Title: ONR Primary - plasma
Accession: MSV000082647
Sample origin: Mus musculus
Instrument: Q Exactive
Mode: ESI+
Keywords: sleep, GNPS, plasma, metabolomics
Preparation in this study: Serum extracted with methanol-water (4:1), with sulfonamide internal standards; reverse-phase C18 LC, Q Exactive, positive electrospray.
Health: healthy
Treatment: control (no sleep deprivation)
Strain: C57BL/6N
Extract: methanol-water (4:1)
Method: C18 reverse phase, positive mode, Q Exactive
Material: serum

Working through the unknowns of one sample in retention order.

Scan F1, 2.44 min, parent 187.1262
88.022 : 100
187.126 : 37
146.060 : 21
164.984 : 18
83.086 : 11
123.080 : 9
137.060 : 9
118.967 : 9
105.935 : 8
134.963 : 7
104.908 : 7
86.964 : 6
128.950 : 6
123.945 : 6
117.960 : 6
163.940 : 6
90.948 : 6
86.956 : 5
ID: C9H19N2S+; most likely C9H18N2S as [M+H]+. No structure assigned. This scan alone may not settle the call.
Fragment ions: 83.086 C6H11+ (C3H8N2S lost); 88.022 C3H6NS+ (C6H13N lost); 187.126 precursor
Candidates for C9H18N2S [M+H]+, with the chance of each: 3-cyclohexyl-1,1-dimethylthiourea, CN(C)C(=S)NC1CCCCC1 (0.44); not listed (0.56)

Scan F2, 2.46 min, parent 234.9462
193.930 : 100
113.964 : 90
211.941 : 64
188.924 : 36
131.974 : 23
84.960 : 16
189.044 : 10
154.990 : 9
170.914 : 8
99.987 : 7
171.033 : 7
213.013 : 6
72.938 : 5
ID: Likely inorganic or metal-containing ion.

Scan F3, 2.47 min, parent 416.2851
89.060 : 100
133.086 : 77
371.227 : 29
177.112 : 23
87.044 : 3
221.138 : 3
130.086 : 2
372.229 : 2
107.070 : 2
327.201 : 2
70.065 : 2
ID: C18H42NO9+; most likely C18H38O9 as [M+NH4]+. No structure assigned.
Fragment ions: 89.060 C4H9O2+; 133.086 C6H13O3+; 177.112 C8H17O4+; 371.227 C16H35O9+ (C2H7N lost)
Candidates for C18H38O9 [M+NH4]+, with the chance of each: 3,6,9,12,15,18,21,24-octaoxahexacosan-1-ol, CCOCCOCCOCCOCCOCCOCCOCCOCCO (0.41); not listed (0.59)

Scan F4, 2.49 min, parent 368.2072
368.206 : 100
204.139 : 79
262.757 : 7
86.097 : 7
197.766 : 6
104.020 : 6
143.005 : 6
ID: Low-mass fragments fit 86.097 C5H12N+. Tentative formulas, best first: C19H30NO6+, score 0.22. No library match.

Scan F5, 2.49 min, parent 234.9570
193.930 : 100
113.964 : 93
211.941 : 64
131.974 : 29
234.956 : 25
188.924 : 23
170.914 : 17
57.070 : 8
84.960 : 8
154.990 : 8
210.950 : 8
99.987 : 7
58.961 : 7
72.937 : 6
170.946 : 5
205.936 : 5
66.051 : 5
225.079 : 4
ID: Likely inorganic or metal-containing ion.

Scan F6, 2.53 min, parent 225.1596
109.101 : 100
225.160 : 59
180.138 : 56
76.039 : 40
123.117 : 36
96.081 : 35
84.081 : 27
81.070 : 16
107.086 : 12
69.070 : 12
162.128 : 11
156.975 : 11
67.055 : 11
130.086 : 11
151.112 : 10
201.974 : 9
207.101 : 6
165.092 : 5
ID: Ion formula probably C12H21N2O2+.
Fragment ions: 67.055 C5H7+ (C7H14N2O2 lost); 69.070 C5H9+ (C7H12N2O2 lost); 76.039 C2H6NO2+ (C10H15N lost); 81.070 C6H9+ (C6H12N2O2 lost); 84.081 C5H10N+ (C7H11NO2 lost); 96.081 C6H10N+ (C6H11NO2 lost); 107.086 C8H11+ (C4H10N2O2 lost); 109.101 C8H13+ (C4H8N2O2 lost); 123.117 C9H15+ (C3H6N2O2 lost); 130.086 C6H12NO2+ (C6H9N lost); 151.112 C10H15O+ (C2H6N2O lost); 162.128 C11H16N+ (CH5NO2 lost); 165.092 C10H13O2+ (C2H8N2 lost); 180.138 C11H18NO+ (CH3NO lost); 225.160 precursor

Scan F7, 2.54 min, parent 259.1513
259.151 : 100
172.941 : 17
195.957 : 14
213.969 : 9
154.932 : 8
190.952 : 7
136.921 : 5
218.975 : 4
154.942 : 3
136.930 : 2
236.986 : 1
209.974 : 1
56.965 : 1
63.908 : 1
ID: Likely inorganic or metal-containing ion.

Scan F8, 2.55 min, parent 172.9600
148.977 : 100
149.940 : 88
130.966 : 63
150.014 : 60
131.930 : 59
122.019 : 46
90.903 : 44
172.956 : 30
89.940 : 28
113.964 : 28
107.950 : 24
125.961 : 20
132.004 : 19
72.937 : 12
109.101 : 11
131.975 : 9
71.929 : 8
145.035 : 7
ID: Likely inorganic or metal-containing ion.
